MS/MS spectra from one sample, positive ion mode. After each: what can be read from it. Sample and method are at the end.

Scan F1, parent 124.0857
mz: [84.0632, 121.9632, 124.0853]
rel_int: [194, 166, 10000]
Best ion formula, uncertain: C6H10N3+. This scan alone may not settle the call. RT 13.9 min.

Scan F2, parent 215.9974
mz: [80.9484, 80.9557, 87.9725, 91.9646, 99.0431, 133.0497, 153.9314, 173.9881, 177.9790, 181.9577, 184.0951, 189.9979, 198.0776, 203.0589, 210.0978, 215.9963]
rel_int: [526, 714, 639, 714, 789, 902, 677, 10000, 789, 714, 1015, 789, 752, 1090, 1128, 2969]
Likely inorganic or metal-containing ion. This scan alone may not settle the call. (p = 0.75). RT 14.0 min.

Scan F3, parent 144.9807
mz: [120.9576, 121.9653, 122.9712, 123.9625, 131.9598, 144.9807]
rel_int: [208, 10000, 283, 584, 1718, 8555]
Likely inorganic or metal-containing ion. (p = 0.80). RT 14.2 min.

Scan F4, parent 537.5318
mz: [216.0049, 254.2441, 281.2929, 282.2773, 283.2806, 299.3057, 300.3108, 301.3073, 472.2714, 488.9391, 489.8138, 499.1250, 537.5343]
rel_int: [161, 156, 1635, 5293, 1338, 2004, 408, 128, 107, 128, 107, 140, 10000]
ann: [null, null, "C18H37N2+", "C18H36NO+", null, "C18H39N2O+", null, null, null, null, null, null, "precursor"]
Tentatively N-[2-(hexadecanoylamino)ethyl]hexadecanamide, CCCCCCCCCCCCCCCC(=O)NCCNC(=O)CCCCCCCCCCCCCCC or a related isomer (C34H68N2O2, [M+H]+). (p = 0.66). RT 14.3 min.
Candidates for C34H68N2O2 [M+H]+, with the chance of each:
  N-[2-(hexadecanoylamino)ethyl]hexadecanamide, CCCCCCCCCCCCCCCC(=O)NCCNC(=O)CCCCCCCCCCCCCCC: 0.66
  not listed: 0.34

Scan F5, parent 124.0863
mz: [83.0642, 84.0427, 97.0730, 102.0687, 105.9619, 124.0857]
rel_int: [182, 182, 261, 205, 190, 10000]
Best ion formula, uncertain: C6H10N3+. RT 14.4 min.

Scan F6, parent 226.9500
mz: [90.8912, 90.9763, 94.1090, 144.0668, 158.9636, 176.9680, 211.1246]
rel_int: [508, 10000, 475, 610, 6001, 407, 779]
Probably not a sample metabolite as such: salt cluster ion, C3HO4F3Na3+. This scan alone may not settle the call. (p = 0.95). RT 14.5 min.

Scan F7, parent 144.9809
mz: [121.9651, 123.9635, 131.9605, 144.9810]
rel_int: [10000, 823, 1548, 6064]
Likely inorganic or metal-containing ion. (p = 0.80). RT 14.6 min.

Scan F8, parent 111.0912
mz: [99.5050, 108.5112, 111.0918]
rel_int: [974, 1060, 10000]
Best ion formula, uncertain: C6H11N2+. This scan alone may not settle the call. RT 14.6 min.

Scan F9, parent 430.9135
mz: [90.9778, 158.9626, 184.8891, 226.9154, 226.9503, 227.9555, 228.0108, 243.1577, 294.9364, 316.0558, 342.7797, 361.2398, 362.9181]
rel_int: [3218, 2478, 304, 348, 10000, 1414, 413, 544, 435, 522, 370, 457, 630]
Likely inorganic or metal-containing ion. (p = 0.80). RT 14.6 min.

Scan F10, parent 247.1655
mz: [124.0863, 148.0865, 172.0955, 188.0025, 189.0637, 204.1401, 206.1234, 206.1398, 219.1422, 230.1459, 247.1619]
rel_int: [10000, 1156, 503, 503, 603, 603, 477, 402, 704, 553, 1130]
ann: ["C6H10N3+", "C8H10N3+ (C4H9N3 lost)", null, null, null, null, null, "C10H16N5+ (C2H3N lost)", null, null, null]
The ion is C12H19N6+. This scan alone may not settle the call. (p = 0.97). RT 14.6 min.

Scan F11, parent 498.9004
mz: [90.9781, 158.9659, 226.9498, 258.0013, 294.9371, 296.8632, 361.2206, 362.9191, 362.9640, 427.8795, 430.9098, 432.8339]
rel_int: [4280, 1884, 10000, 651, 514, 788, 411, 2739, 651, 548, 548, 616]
Likely inorganic or metal-containing ion. (p = 0.80). RT 14.6 min.

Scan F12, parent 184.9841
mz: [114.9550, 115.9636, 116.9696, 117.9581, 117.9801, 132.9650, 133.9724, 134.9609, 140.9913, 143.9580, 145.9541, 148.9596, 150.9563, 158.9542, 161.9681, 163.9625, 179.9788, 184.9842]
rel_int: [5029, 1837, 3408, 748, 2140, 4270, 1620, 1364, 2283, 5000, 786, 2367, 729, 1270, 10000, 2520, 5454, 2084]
Likely inorganic or metal-containing ion. (p = 0.80). RT 14.7 min.

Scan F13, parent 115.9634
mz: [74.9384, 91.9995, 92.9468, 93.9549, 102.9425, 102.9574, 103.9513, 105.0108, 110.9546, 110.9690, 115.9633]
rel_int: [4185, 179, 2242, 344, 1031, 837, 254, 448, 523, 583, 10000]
Likely inorganic or metal-containing ion. (p = 0.80). RT 14.7 min.

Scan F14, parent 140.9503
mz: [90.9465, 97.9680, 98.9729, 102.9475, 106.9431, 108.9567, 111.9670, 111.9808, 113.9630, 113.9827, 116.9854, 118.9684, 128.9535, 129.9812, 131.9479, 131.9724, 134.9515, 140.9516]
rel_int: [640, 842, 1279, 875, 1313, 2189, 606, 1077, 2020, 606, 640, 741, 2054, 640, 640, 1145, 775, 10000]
Likely inorganic or metal-containing ion. This scan alone may not settle the call. (p = 0.78). RT 14.7 min.

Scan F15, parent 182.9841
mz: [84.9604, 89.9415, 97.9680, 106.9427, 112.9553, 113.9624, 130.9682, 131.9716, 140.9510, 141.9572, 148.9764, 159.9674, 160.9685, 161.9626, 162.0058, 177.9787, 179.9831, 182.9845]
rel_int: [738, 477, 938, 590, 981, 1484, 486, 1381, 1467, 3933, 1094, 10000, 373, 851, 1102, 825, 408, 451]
Likely inorganic or metal-containing ion. (p = 0.80). RT 14.7 min.

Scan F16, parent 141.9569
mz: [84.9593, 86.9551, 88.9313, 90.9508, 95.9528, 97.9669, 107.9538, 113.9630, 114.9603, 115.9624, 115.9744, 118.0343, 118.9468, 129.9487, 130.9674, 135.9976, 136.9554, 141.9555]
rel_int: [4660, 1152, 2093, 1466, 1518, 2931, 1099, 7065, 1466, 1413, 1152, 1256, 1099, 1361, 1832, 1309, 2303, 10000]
Likely inorganic or metal-containing ion. This scan alone may not settle the call. (p = 0.76). RT 14.7 min.

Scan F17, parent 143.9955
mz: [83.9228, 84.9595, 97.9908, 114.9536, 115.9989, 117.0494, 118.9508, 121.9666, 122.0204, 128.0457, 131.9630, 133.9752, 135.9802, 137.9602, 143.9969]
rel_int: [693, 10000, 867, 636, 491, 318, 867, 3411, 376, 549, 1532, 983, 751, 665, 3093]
Likely inorganic or metal-containing ion. (p = 0.80). RT 14.8 min.

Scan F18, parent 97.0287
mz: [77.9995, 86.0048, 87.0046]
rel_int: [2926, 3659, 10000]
Best ion formula, uncertain: C5H5O2+. This scan alone may not settle the call. RT 14.8 min.

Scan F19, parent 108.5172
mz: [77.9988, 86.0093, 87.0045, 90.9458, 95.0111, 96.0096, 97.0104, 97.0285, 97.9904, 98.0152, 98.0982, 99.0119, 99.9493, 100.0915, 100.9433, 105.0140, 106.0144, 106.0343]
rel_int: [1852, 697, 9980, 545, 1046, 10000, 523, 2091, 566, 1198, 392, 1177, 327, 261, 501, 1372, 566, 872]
Likely inorganic or metal-containing ion. This scan alone may not settle the call. (p = 0.78). RT 14.8 min.

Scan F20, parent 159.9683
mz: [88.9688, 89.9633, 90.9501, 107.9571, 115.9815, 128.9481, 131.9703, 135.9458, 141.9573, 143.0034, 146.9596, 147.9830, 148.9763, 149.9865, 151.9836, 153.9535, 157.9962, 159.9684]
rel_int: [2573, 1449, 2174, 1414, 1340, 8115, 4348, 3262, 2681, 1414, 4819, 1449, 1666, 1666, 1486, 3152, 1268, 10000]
Likely inorganic or metal-containing ion. This scan alone may not settle the call. (p = 0.78). RT 14.9 min.

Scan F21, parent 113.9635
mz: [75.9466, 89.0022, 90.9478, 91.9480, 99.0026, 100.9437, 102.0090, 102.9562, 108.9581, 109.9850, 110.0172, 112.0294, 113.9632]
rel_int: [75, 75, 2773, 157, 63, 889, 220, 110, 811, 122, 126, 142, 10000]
Likely inorganic or metal-containing ion. (p = 0.80). RT 14.9 min.

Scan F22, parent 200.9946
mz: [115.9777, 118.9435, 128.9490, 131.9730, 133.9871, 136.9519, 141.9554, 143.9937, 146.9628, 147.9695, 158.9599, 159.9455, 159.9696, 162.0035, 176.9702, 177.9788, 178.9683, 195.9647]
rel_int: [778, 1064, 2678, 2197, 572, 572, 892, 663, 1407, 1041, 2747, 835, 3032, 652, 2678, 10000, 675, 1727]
Likely inorganic or metal-containing ion. (p = 0.80). RT 14.9 min.

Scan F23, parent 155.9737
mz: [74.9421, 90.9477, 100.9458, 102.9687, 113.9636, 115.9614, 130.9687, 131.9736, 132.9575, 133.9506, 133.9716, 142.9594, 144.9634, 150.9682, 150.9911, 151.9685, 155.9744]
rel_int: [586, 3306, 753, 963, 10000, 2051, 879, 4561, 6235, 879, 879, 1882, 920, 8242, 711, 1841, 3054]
Likely inorganic or metal-containing ion. (p = 0.80). RT 14.9 min.

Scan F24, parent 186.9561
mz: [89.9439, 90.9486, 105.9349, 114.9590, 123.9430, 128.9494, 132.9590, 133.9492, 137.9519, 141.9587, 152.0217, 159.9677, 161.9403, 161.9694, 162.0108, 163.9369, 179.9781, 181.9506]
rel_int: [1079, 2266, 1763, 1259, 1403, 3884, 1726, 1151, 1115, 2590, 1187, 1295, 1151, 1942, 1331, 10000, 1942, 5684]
Likely inorganic or metal-containing ion. This scan alone may not settle the call. (p = 0.78). RT 15.0 min.

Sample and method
Species: Citrus sinensis
Acquired on: maXis 4G
Study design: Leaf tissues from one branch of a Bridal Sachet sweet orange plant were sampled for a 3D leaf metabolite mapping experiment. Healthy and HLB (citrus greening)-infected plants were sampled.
Sample: extract: ethanol (100%); material: leaf
Dataset: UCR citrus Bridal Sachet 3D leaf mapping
Keywords: citrus, orange, HLB, greening, leaf
